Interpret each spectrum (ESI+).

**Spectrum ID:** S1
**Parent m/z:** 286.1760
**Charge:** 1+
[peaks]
    '70.066','0.70' <C4H8N+>
    '84.960','0.03'
    '86.097','0.21' <C5H12N+>
    '116.071','0.04' <C5H10NO2+>
    '130.065','0.05' <C9H8N+>
    '167.034','0.08'
    '173.092','1.00' <C7H13N2O3+>
    '183.150','0.07' <C10H19N2O+>
    '211.144','0.06' <C11H19N2O2+>
    '268.081','0.07'
    '286.176','0.14' <C13H24N3O4+ precursor>
//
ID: Tentatively Ile-Pro-Gly, CCC(C)C(N)C(=O)N1CCCC1C(=O)NCC(=O)O or a related isomer (C13H23N3O4, [M+H]+). Likely class: Carboxylic acids and derivatives. Eluted at 5.8 min.
Structure candidates for C13H23N3O4 [M+H]+, most likely first: Leu-Pro-Gly, CC(C)CC(N)C(=O)N1CCCC1C(=O)NCC(=O)O, p=0.30; Ile-Pro-Gly, CCC(C)C(N)C(=O)N1CCCC1C(=O)NCC(=O)O, p=0.10; other, p=0.60

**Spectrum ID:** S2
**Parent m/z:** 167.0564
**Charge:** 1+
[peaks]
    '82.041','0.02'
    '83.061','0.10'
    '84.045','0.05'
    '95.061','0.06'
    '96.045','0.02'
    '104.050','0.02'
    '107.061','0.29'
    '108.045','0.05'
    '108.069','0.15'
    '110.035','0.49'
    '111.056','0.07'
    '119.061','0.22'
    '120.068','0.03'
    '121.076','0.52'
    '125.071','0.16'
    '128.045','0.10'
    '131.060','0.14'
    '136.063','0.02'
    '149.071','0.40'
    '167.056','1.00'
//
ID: The ion is C6H7N4O2+. A better scan would help confirm this. Eluted at 6.5 min.

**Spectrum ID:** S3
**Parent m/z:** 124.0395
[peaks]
    '78.034','0.03' <C5H4N+>
    '79.055','0.02'
    '80.050','0.05' <C5H6N+>
    '81.070','0.03'
    '82.029','0.02' <C4H4NO+>
    '82.066','0.02'
    '96.045','0.33' <C5H6NO+>
    '96.081','0.02'
    '112.040','0.01'
    '124.039','1.00' <C6H6NO2+ precursor>
//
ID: Likely nicotinic acid, O=C(O)c1cccnc1 or a close isomer (C6H5NO2, [M+H]+). Eluted at 6.1 min.
Structure candidates for C6H5NO2 [M+H]+, most likely first: nicotinic acid, O=C(O)c1cccnc1, p=0.18; Isonicotinic acid, O=C(O)c1ccncc1, p=0.07; 1,4-dihydrofuro[3,4-b]pyrrol-6-one, O=C1OCc2cc[nH]c21, p=0.03; other, p=0.72

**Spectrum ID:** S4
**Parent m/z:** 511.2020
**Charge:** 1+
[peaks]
    '163.085','0.03'
    '180.063','0.32' <C7H11NNaO3+>
    '239.100','0.39' <C9H16N2NaO4+>
    '267.095','1.00' <C10H16N2NaO5+>
//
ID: Best ion formula, uncertain: C20H32N4NaO10+. Eluted at 6.4 min.

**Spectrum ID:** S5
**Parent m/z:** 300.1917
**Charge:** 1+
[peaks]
    '70.066','0.90' <C4H8N+>
    '86.097','0.20' <C5H12N+>
    '183.149','0.11' <C10H19N2O+>
    '187.108','1.00' <C8H15N2O3+>
    '211.144','0.11' <C11H19N2O2+>
    '300.192','0.18' <C14H26N3O4+ precursor>
//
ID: C14H26N3O4+; most likely C14H25N3O4 as [M+H]+. No structure assigned. Likely class: Carboxylic acids and derivatives. Eluted at 6.6 min.
Structure candidates for C14H25N3O4 [M+H]+, most likely first: Ile-Pro-Ala, CCC(C)C(N)C(=O)N1CCCC1C(=O)NC(C)C(=O)O, p=0.16; Leu-Pro-Ala, CC(C)CC(N)C(=O)N1CCCC1C(=O)NC(C)C(=O)O, p=0.11; other, p=0.73

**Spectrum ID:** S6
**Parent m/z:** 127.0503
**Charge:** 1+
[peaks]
    '71.050','0.02' <C4H7O+>
    '79.055','0.01'
    '81.034','0.06'
    '81.045','0.01'
    '81.070','0.06'
    '82.029','0.03' <C4H4NO+>
    '84.045','0.10' <C4H6NO+>
    '85.065','0.11'
    '99.044','0.01'
    '109.029','0.10'
    '109.040','0.09' <C5H5N2O+>
    '109.065','0.03'
    '110.024','0.35' <C5H4NO2+>
    '127.050','1.00' <C5H7N2O2+ precursor>
//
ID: Tentatively Thymine, Cc1cnc(O)nc1O or a related isomer (C5H6N2O2, [M+H]+). Likely class: Diazines. Eluted at 5.8 min.
Structure candidates for C5H6N2O2 [M+H]+, most likely first: Thymine, Cc1cnc(O)nc1O, p=0.48; other, p=0.52

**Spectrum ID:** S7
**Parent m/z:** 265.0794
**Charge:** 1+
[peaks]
    '74.061','0.03'
    '81.070','0.04' <C6H9+>
    '84.960','0.05'
    '85.040','0.08' <C3H5N2O+>
    '107.050','0.35' <C7H7O+>
    '113.071','0.15' <C5H9N2O+>
    '124.039','0.03' <C6H6NO2+>
    '136.076','0.17' <C8H10NO+>
    '139.037','0.06' <C5H8NaO3+>
    '141.066','0.08' <C6H9N2O2+>
    '149.032','0.73' <C5H6N2NaO2+>
    '149.071','0.08' <C8H9N2O+>
    '162.055','0.06' <C9H8NO2+>
    '164.071','0.19' <C9H10NO2+>
    '191.082','0.10' <C10H11N2O2+>
    '206.082','0.03'
    '207.060','0.05'
    '219.113','0.07'
    '223.108','0.04'
    '237.124','0.04'
    '247.106','0.09'
    '265.080','1.00' <C10H14N2NaO5+ precursor>
//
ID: Tentatively Thymidine, Cc1cn(C2CC(O)C(CO)O2)c(=O)[nH]c1=O or a related isomer (C10H14N2O5, [M+Na]+). Eluted at 5.8 min.
Structure candidates for C10H14N2O5 [M+Na]+, most likely first: Thymidine, Cc1cn(C2CC(O)C(CO)O2)c(=O)[nH]c1=O, p=0.34; Cc1cn(C2OCC(O)C2CO)c(=O)nc1O, p=0.04; other, p=0.62

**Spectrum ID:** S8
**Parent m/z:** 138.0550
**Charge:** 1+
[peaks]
    '70.066','0.11'
    '72.081','0.08'
    '74.097','0.05'
    '80.050','0.14' <C5H6N+>
    '80.946','0.07'
    '81.034','0.13' <C5H5O+>
    '81.071','0.09'
    '84.045','0.09' <C4H6NO+>
    '84.081','0.04'
    '94.049','0.04'
    '94.066','0.14' <C6H8N+>
    '95.050','0.08' <C6H7O+>
    '95.086','0.48'
    '97.102','0.07'
    '98.061','1.00'
    '98.097','0.07'
    '112.040','0.34' <C5H6NO2+>
    '112.076','0.28'
    '116.966','0.50'
    '122.060','0.18'
    '122.097','0.05'
    '123.081','0.18'
//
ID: Best ion formula, uncertain: C7H8NO2+. Eluted at 6.0 min.

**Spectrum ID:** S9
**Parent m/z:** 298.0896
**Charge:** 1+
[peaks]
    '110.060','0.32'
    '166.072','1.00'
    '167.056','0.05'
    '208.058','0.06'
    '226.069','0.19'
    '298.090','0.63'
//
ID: Best ion formula, uncertain: C11H17NNaO7+. Another ion of the same compound would help confirm this. Eluted at 5.7 min.

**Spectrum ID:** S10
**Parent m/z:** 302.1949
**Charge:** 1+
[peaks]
    '72.081','0.12' <C4H10N+>
    '81.071','0.11' <C6H9+>
    '84.081','0.07' <C5H10N+>
    '86.097','0.24' <C5H12N+>
    '102.092','1.00' <C5H12NO+>
    '123.117','0.28' <C9H15+>
    '128.107','0.04'
    '185.165','0.14'
    '213.160','0.06'
    '302.196','0.59' <C15H28NO5+ precursor>
//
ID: C15H28NO5+; most likely C15H27NO5 as [M+H]+. No structure assigned. Eluted at 6.2 min.
Structure candidates for C15H27NO5 [M+H]+, most likely first: CC1(C)CC(OC(=O)CCC(=O)O)CC(C)(C)N1CCO, p=0.18; CCON1C(C)(C)CC(OC(=O)CCC(=O)O)CC1(C)C, p=0.05; other, p=0.77

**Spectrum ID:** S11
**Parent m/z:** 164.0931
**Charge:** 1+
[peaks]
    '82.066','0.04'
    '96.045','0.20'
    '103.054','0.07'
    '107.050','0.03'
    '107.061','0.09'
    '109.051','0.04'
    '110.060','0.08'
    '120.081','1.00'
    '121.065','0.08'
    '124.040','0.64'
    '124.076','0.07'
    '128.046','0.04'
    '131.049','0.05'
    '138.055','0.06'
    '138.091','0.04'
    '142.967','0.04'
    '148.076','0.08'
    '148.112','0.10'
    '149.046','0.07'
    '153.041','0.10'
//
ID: Best ion formula, uncertain: C7H10N5+. This spectrum alone may not be enough to confirm it. Much of the strong signal is not assigned to this ion. Eluted at 5.9 min.

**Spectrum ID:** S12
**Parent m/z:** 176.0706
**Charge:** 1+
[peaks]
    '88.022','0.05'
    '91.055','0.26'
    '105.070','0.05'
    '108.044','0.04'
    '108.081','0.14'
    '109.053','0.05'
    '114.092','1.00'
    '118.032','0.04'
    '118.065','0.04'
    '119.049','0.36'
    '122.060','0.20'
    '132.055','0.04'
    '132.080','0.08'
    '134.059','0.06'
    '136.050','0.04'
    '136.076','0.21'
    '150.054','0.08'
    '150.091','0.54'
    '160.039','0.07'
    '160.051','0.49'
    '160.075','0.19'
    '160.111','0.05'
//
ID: Best ion formula, uncertain: C10H10NO2+. Eluted at 5.8 min.

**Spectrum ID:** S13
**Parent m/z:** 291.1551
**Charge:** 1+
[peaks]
    '84.045','0.36' <C4H6NO+>
    '96.045','0.06' <C5H6NO+>
    '124.076','0.04'
    '126.055','1.00' <C6H8NO2+>
    '136.062','0.10'
    '142.087','0.03'
    '160.097','0.06' <C7H14NO3+>
    '168.066','0.39'
    '201.113','0.06' <C10H17O4+>
    '210.077','0.04'
    '273.136','0.08'
//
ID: Best ion formula, uncertain: C12H23N2O6+. Eluted at 5.7 min.

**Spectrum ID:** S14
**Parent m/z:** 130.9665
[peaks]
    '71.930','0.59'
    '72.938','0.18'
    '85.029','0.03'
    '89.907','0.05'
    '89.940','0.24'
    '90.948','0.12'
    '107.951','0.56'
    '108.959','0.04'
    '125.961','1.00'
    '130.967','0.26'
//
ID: Reads as inorganic or metal-containing ion. Eluted at 6.2 min.

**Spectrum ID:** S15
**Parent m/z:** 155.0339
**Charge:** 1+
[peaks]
    '70.066','0.07'
    '71.050','0.81' <C4H7O+>
    '81.034','1.00' <C5H5O+>
    '81.070','0.08'
    '82.066','0.04'
    '83.013','0.09' <C4H3O2+>
    '91.055','0.04'
    '94.066','0.04'
    '95.050','0.06'
    '99.045','0.57' <C5H7O2+>
    '109.029','0.54' <C6H5O2+>
    '109.065','0.12'
    '109.076','0.04'
    '112.076','0.08'
    '127.039','0.20' <C6H7O3+>
    '127.087','0.07'
    '137.024','0.05' <C7H5O3+>
    '137.035','0.04'
    '137.060','0.05'
    '137.071','0.30'
    '138.019','0.07'
    '155.035','0.24' <C7H7O4+ precursor>
//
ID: Likely patulin, O=C1C=C2C(=CCOC2O)O1 or a close isomer (C7H6O4, [M+H]+). Eluted at 5.9 min.
Structure candidates for C7H6O4 [M+H]+, most likely first: patulin, O=C1C=C2C(=CCOC2O)O1, p=0.41; neopatulin, O=C1C=C2COC(O)C=C2O1, p=0.06; other, p=0.53

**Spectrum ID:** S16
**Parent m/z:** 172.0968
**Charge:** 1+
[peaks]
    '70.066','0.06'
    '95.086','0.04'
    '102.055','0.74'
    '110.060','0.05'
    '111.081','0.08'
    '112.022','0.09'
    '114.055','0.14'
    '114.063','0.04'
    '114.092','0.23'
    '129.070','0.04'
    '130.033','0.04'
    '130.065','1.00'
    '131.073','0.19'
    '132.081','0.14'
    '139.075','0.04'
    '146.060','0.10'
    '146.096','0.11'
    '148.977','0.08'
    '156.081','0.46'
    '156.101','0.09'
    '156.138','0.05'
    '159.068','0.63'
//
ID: The ion is C8H14NO3+. A better scan would help confirm this. Much of the strong signal is not assigned to this ion. Eluted at 6.6 min.

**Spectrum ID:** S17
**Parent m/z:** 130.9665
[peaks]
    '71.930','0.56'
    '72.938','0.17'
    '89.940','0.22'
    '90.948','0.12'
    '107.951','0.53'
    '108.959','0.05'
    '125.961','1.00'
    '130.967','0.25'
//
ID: Reads as inorganic or metal-containing ion. Eluted at 6.6 min.

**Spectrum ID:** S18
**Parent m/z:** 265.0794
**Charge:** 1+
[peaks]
    '138.054','0.09' <C5H9NNaO2+>
    '147.005','0.32' <C6H4NaO3+>
    '148.076','0.03'
    '149.032','0.12' <C5H6N2NaO2+>
    '150.036','0.04'
    '151.037','0.08' <C6H8NaO3+>
    '163.084','0.08' <C7H12N2NaO+>
    '164.032','0.05' <C6H7NNaO3+>
    '167.080','0.07' <C6H12N2NaO2+>
    '178.050','0.05' <C9H8NO3+>
    '180.063','0.83' <C7H11NNaO3+>
    '203.079','0.09' <C9H12N2NaO2+>
    '205.095','0.04'
    '207.113','0.03'
    '208.022','0.07' <C7H7NNaO5+>
    '223.069','0.05' <C8H12N2NaO4+>
    '225.085','0.04'
    '239.100','1.00'
    '249.086','0.04'
    '249.125','0.04'
//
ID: Best ion formula, uncertain: C10H14N2NaO5+. Eluted at 6.2 min.

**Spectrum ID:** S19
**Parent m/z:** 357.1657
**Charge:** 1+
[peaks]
    '70.066','0.09' <C4H8N+>
    '110.060','0.04'
    '138.055','0.22' <C7H8NO2+>
    '147.076','0.05' <C5H11N2O3+>
    '162.055','0.07' <C9H8NO2+>
    '164.071','0.06' <C9H10NO2+>
    '180.065','0.17' <C9H10NO3+>
    '188.071','0.07' <C11H10NO2+>
    '190.050','0.22' <C10H8NO3+>
    '204.066','0.04'
    '206.081','0.04'
    '216.066','0.06'
    '234.076','1.00'
    '244.129','0.08'
    '252.086','0.04'
    '276.087','0.81' <C14H14NO5+>
    '294.097','0.22'
//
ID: Best ion formula, uncertain: C16H25N2O7+. Eluted at 5.9 min.

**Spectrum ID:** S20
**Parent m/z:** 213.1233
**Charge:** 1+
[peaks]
    '70.066','0.14' <C4H8N+>
    '72.081','1.00' <C4H10N+>
    '82.066','0.04'
    '86.061','0.13' <C4H8NO+>
    '86.097','0.11' <C5H12N+>
    '98.060','0.03'
    '100.076','0.14' <C5H10NO+>
    '114.055','0.23' <C5H8NO2+>
    '125.071','0.14' <C6H9N2O+>
    '126.092','0.07' <C7H12NO+>
    '140.107','0.14' <C8H14NO+>
    '153.065','0.03'
    '167.118','0.04' <C9H15N2O+>
    '171.077','0.11' <C7H11N2O3+>
    '171.113','0.12' <C8H15N2O2+>
    '195.113','0.04'
    '213.123','0.56' <C10H17N2O3+ precursor>
//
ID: C10H17N2O3+; most likely C10H16N2O3 as [M+H]+. No structure assigned. Likely class: Carboxylic acids and derivatives. Eluted at 6.1 min.
Structure candidates for C10H16N2O3 [M+H]+, most likely first: CC(C)C1NC(=O)C2C(O)CCN2C1=O, p=0.17; staphyloamide B, CC(C)C1NC(=O)C2(O)CCCN2C1=O, p=0.11; CC(C)C1NC(=O)C2CC(O)CN2C1=O, p=0.10; other, p=0.62

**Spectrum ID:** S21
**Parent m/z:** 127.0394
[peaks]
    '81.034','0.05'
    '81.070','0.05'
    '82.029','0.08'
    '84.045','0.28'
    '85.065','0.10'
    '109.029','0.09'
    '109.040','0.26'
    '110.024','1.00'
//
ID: The ion is C6H7O3+. May be an in-source fragment. Eluted at 5.9 min.

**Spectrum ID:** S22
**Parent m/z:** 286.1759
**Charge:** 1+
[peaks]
    '70.066','0.72' <C4H8N+>
    '86.097','0.21' <C5H12N+>
    '110.072','0.06' <C5H8N3+>
    '167.034','0.03'
    '173.092','1.00' <C7H13N2O3+>
    '183.149','0.08' <C10H19N2O+>
    '211.144','0.09' <C11H19N2O2+>
    '268.079','0.08'
    '286.176','0.17' <C13H24N3O4+ precursor>
//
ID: Tentatively Ile-Pro-Gly, CCC(C)C(N)C(=O)N1CCCC1C(=O)NCC(=O)O or a related isomer (C13H23N3O4, [M+H]+). Eluted at 6.2 min.
Structure candidates for C13H23N3O4 [M+H]+, most likely first: Leu-Pro-Gly, CC(C)CC(N)C(=O)N1CCCC1C(=O)NCC(=O)O, p=0.30; Ile-Pro-Gly, CCC(C)C(N)C(=O)N1CCCC1C(=O)NCC(=O)O, p=0.10; other, p=0.60

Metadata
Organism: Streptomyces sp. 11-1-2
MS platform: Q Exactive
Study design: Streptomyces sp. 11-1-2, a potato scab pathogen, was cultured on two nutrient-rich agar media to profile its specialized metabolites, including the phytotoxins nigericin and geldanamycin. Extracts from strain cultures were compared with medium-only controls.
Medium: yeast extract-malt extract-starch agar
Material: agar culture ethyl acetate extract
Strain: 11-1-2
Time: 14 days
Genotype: wild type
Dataset: Metabolomics of plant pathogen Streptomyces sp. 11-1-2
Accession: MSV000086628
